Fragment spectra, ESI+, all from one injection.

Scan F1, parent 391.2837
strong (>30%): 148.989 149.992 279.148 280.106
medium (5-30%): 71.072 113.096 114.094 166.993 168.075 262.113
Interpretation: Best ion formula, uncertain: C24H39O4+. A better scan would help confirm this. Much of the strong signal is not assigned to this ion. RT = 22.9 min

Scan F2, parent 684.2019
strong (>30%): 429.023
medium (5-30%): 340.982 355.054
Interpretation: Reads as siloxane background ion. A better scan would help confirm this. RT = 21.8 min

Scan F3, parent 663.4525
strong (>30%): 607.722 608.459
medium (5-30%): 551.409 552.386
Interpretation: The ion is C42H64O4P+. A better scan would help confirm this. Much of the strong signal is not assigned to this ion. RT = 21.1 min

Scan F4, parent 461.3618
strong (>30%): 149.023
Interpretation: Tentatively 1-O-decyl 2-O-(9-methyldecyl) benzene-1,2-dicarboxylate, CCCCCCCCCCOC(=O)c1ccccc1C(=O)OCCCCCCCCC(C)C or a related isomer (C29H48O4, [M+H]+). Likely class: Benzene and substituted derivatives. RT = 22.6 min.
Chance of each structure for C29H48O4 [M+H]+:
- 1-O-decyl 2-O-undecyl benzene-1,2-dicarboxylate, CCCCCCCCCCCOC(=O)c1ccccc1C(=O)OCCCCCCCCCC: 0.25
- CCCCCCCCCCCCCCOC(=O)c1ccccc1C(=O)OC(C(C)C)C(C)C: 0.04
- 2-O-heptan-2-yl 1-O-tetradecyl benzene-1,2-dicarboxylate, CCCCCCCCCCCCCCOC(=O)c1ccccc1C(=O)OC(C)CCCCC: 0.03
- 1-O-decyl 2-O-(9-methyldecyl) benzene-1,2-dicarboxylate, CCCCCCCCCCOC(=O)c1ccccc1C(=O)OCCCCCCCCC(C)C: 0.03
- none of these: 0.65

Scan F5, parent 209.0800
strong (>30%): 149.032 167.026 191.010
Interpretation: Best ion formula, uncertain: C11H13O4+. A better scan would help confirm this. Much of the strong signal is not assigned to this ion. RT = 24.3 min

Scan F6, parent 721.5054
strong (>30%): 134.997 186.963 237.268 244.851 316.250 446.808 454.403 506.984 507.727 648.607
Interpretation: Best ion formula, uncertain: C38H74O10P+. A better scan would help confirm this. RT = 23.5 min

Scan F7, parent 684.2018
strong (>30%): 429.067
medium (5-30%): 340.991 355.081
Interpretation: Reads as siloxane background ion. A better scan would help confirm this. RT = 21.7 min

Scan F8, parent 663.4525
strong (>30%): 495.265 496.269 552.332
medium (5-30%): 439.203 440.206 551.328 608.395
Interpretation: Fragment formulas: 551.328 C34H48O4P+, 495.265 C30H40O4P+, 439.203 C26H32O4P+. Likely Tris(2,4-di-tert-butylphenyl)phosphate, CC(C)(C)c1ccc(OP(=O)(Oc2ccc(C(C)(C)C)cc2C(C)(C)C)Oc2ccc(C(C)(C)C)cc2C(C)(C)C)c(C(C)(C)C)c1 (C42H63O4P, [M+H]+). Likely class: Organic phosphoric acids and derivatives. RT = 21.1 min.
Chance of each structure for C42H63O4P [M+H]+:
- Tris(2,4-di-tert-butylphenyl)phosphate, CC(C)(C)c1ccc(OP(=O)(Oc2ccc(C(C)(C)C)cc2C(C)(C)C)Oc2ccc(C(C)(C)C)cc2C(C)(C)C)c(C(C)(C)C)c1: 0.82
- none of these: 0.18

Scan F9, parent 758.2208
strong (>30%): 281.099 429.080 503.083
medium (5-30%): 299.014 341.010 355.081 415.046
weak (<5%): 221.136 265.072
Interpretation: Reads as siloxane background ion. A better scan would help confirm this. RT = 22.7 min

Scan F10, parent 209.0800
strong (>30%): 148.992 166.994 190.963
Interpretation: Best ion formula, uncertain: C11H13O4+. Much of the strong signal is not assigned to this ion. RT = 22.6 min

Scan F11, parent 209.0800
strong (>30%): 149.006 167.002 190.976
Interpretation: Best ion formula, uncertain: C11H13O4+. A better scan would help confirm this. Much of the strong signal is not assigned to this ion. RT = 21.1 min

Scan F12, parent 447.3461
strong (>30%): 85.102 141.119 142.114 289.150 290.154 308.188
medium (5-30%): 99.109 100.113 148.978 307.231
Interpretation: Best ion formula, uncertain: C28H47O4+. Much of the strong signal is not assigned to this ion. RT = 21.8 min

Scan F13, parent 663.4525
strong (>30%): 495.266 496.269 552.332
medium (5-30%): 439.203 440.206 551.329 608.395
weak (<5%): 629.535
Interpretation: Fragment formulas: 551.329 C34H48O4P+, 495.266 C30H40O4P+. Likely Tris(2,4-di-tert-butylphenyl)phosphate, CC(C)(C)c1ccc(OP(=O)(Oc2ccc(C(C)(C)C)cc2C(C)(C)C)Oc2ccc(C(C)(C)C)cc2C(C)(C)C)c(C(C)(C)C)c1 (C42H63O4P, [M+H]+). Likely class: Organic phosphoric acids and derivatives. RT = 21.6 min.
Chance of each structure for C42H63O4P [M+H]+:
- Tris(2,4-di-tert-butylphenyl)phosphate, CC(C)(C)c1ccc(OP(=O)(Oc2ccc(C(C)(C)C)cc2C(C)(C)C)Oc2ccc(C(C)(C)C)cc2C(C)(C)C)c(C(C)(C)C)c1: 0.81
- none of these: 0.19

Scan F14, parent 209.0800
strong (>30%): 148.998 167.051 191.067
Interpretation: Best ion formula, uncertain: C11H13O4+. Much of the strong signal is not assigned to this ion. RT = 24.1 min

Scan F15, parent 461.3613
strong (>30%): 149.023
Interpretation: Likely formula C29H48O4 ([M+H]+, ion C29H49O4+). Likely class: Benzene and substituted derivatives. RT = 22.0 min.
Chance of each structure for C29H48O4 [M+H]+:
- 1-O-decyl 2-O-undecyl benzene-1,2-dicarboxylate, CCCCCCCCCCCOC(=O)c1ccccc1C(=O)OCCCCCCCCCC: 0.23
- 2-henicosoxycarbonylbenzoic acid, CCCCCCCCCCCCCCCCCCCCCOC(=O)c1ccccc1C(=O)O: 0.11
- none of these: 0.66

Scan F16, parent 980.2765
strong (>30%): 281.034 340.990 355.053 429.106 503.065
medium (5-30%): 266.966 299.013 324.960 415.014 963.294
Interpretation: Reads as siloxane background ion. A better scan would help confirm this. RT = 24.6 min

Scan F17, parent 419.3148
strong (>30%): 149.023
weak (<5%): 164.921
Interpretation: Tentatively Diisononyl phthalate, CC(C)CCCCCCOC(=O)c1ccccc1C(=O)OCCCCCCC(C)C or a related isomer (C26H42O4, [M+H]+). Likely class: Benzene and substituted derivatives. RT = 20.9 min.
Chance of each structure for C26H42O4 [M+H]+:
- Diisononyl phthalate, CC(C)CCCCCCOC(=O)c1ccccc1C(=O)OCCCCCCC(C)C: 0.26
- CCCCC(C)COC(=O)c1ccccc1C(=O)OCCC(C)CC(C)CCCC: 0.07
- Dinonyl phthalate, CCCCCCCCCOC(=O)c1ccccc1C(=O)OCCCCCCCCC: 0.05
- Octyl decyl phthalate, CCCCCCCCCCOC(=O)c1ccccc1C(=O)OCCCCCCCC: 0.05
- none of these: 0.57

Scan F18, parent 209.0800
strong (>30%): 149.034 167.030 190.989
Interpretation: Best ion formula, uncertain: C11H13O4+. A better scan would help confirm this. Much of the strong signal is not assigned to this ion. RT = 21.5 min

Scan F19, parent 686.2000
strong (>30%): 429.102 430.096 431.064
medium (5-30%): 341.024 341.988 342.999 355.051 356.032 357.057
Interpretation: Reads as siloxane background ion. A better scan would help confirm this. RT = 21.7 min

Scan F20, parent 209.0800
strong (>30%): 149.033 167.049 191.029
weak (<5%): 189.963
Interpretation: Best ion formula, uncertain: C11H13O4+. A better scan would help confirm this. Much of the strong signal is not assigned to this ion. RT = 22.9 min

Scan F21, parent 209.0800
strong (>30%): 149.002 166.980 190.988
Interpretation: Probably not a sample metabolite as such: calcium adduct ion, CaC5H17N2O4+. RT = 24.0 min

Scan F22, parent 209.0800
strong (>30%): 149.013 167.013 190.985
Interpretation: Best ion formula, uncertain: C11H13O4+. A better scan would help confirm this. Much of the strong signal is not assigned to this ion. RT = 22.4 min

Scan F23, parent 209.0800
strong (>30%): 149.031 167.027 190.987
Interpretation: Best ion formula, uncertain: C11H13O4+. A better scan would help confirm this. Much of the strong signal is not assigned to this ion. RT = 23.8 min

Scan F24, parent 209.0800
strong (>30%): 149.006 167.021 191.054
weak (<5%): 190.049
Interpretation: Best ion formula, uncertain: C11H13O4+. A better scan would help confirm this. Much of the strong signal is not assigned to this ion. RT = 24.7 min

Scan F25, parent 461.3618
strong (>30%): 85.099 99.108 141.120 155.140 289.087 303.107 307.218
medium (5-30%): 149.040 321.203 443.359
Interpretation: The ion is C29H49O4+. A better scan would help confirm this. Much of the strong signal is not assigned to this ion. RT = 22.6 min

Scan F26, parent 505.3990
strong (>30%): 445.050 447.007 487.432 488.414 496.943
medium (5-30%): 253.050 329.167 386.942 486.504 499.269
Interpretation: Best ion formula, uncertain: C30H53N2O4+. A better scan would help confirm this. Much of the strong signal is not assigned to this ion. RT = 24.8 min

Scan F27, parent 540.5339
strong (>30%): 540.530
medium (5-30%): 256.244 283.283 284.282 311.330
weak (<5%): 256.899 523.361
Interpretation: Best ion formula, uncertain: C34H70NO3+. RT = 23.5 min

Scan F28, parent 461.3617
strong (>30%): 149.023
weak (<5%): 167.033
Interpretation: Tentatively 1-O-decyl 2-O-(9-methyldecyl) benzene-1,2-dicarboxylate, CCCCCCCCCCOC(=O)c1ccccc1C(=O)OCCCCCCCCC(C)C or a related isomer (C29H48O4, [M+H]+). Likely class: Benzene and substituted derivatives. RT = 22.4 min.
Chance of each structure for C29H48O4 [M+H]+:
- 1-O-decyl 2-O-undecyl benzene-1,2-dicarboxylate, CCCCCCCCCCCOC(=O)c1ccccc1C(=O)OCCCCCCCCCC: 0.25
- CCCCCCCCCCCCCCOC(=O)c1ccccc1C(=O)OC(C(C)C)C(C)C: 0.04
- 2-O-heptan-2-yl 1-O-tetradecyl benzene-1,2-dicarboxylate, CCCCCCCCCCCCCCOC(=O)c1ccccc1C(=O)OC(C)CCCCC: 0.03
- 1-O-decyl 2-O-(9-methyldecyl) benzene-1,2-dicarboxylate, CCCCCCCCCCOC(=O)c1ccccc1C(=O)OCCCCCCCCC(C)C: 0.03
- none of these: 0.65

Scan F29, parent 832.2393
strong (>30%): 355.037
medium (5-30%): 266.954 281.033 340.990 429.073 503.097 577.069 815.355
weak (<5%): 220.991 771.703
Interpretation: Reads as siloxane background ion. A better scan would help confirm this. RT = 23.7 min

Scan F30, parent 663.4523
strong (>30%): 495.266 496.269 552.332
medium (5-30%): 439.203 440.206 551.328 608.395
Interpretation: Main product ions: 551.328 C34H48O4P+, 495.266 C30H40O4P+. Likely Tris(2,4-di-tert-butylphenyl)phosphate, CC(C)(C)c1ccc(OP(=O)(Oc2ccc(C(C)(C)C)cc2C(C)(C)C)Oc2ccc(C(C)(C)C)cc2C(C)(C)C)c(C(C)(C)C)c1 (C42H63O4P, [M+H]+). Likely class: Organic phosphoric acids and derivatives. RT = 21.2 min.
Chance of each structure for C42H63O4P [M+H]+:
- Tris(2,4-di-tert-butylphenyl)phosphate, CC(C)(C)c1ccc(OP(=O)(Oc2ccc(C(C)(C)C)cc2C(C)(C)C)Oc2ccc(C(C)(C)C)cc2C(C)(C)C)c(C(C)(C)C)c1: 0.82
- none of these: 0.18

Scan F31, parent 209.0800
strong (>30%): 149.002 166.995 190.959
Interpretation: Best ion formula, uncertain: C11H13O4+. A better scan would help confirm this. Much of the strong signal is not assigned to this ion. RT = 25.0 min

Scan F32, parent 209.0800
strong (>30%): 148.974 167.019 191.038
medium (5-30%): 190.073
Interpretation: Best ion formula, uncertain: C11H13O4+. A better scan would help confirm this. Much of the strong signal is not assigned to this ion. RT = 24.6 min

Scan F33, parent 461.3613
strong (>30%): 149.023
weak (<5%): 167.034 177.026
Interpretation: Likely formula C29H48O4 ([M+H]+, ion C29H49O4+). Likely class: Benzene and substituted derivatives. A better scan would help confirm this. RT = 24.3 min.
Chance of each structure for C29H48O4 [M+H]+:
- 1-O-decyl 2-O-undecyl benzene-1,2-dicarboxylate, CCCCCCCCCCCOC(=O)c1ccccc1C(=O)OCCCCCCCCCC: 0.21
- 2-henicosoxycarbonylbenzoic acid, CCCCCCCCCCCCCCCCCCCCCOC(=O)c1ccccc1C(=O)O: 0.10
- none of these: 0.69

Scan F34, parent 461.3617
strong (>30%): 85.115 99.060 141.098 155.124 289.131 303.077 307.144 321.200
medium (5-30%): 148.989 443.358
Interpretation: The ion is C29H49O4+. A better scan would help confirm this. Much of the strong signal is not assigned to this ion. RT = 23.2 min

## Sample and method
Instrument: LTQ Velos ETD
Study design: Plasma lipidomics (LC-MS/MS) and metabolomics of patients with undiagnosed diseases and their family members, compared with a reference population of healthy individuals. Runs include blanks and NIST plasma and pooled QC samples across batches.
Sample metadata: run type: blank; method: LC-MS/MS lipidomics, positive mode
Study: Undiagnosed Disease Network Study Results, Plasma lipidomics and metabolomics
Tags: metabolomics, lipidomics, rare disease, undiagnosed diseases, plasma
